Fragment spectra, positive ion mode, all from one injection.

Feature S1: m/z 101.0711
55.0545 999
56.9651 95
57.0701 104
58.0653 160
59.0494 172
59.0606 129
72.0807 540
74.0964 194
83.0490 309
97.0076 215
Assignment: C4H9N2O+; most likely C4H8N2O as [M+H]+. No structure assigned. RT = 0.2 min

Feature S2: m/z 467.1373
275.0742 6
279.0378 5
321.0484 5
335.0944 190 C11H20NaO10+
336.0977 14
347.0855 13
377.1050 9 C13H22NaO11+ (loss of C3H6O3)
407.1155 21 C14H24NaO12+ (loss of C2H4O2)
467.1365 999 precursor
Assignment: Ion formula probably C16H28NaO14+. RT = 0.3 min.
Candidates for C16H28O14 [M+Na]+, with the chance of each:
- OCC1OC(O)C(OC2OCC(O)C(O)C2O)C(O)C1OC1OCC(O)C(O)C1O: 5%
- OCC1OC(O)C(O)C(O)C1OC1OCC(O)C(O)C1OC1OCC(O)C(O)C1O: 3%
- OCC1OC(O)C(O)C(OC2OCC(O)C(OC3OCC(O)C(O)C3O)C2O)C1O: 3%
- none of these: 89%

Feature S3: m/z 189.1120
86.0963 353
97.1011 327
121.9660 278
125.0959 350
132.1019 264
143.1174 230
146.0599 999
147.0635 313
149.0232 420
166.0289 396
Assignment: Neutral losses: CH2O2 + H2O to 125.0959. Low-mass fragments fit 143.1174 C7H15N2O+, 132.1019 C6H14NO2+, 125.0959 C8H13O+, 97.1011 C7H13+, 86.0963 C5H12N+. Commonly read as 86.0963 (leucine or isoleucine immonium), though other structures fit. RT = 0.6 min

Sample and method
Source given for the study: built environment
Acquired on: Q Exactive
Material: linoleum surface swab
Method: C18 positive ESI Q Exactive Plus
Setting: office building
Surface location: elevatorFloor
Extract: 50% ethanol
Dataset: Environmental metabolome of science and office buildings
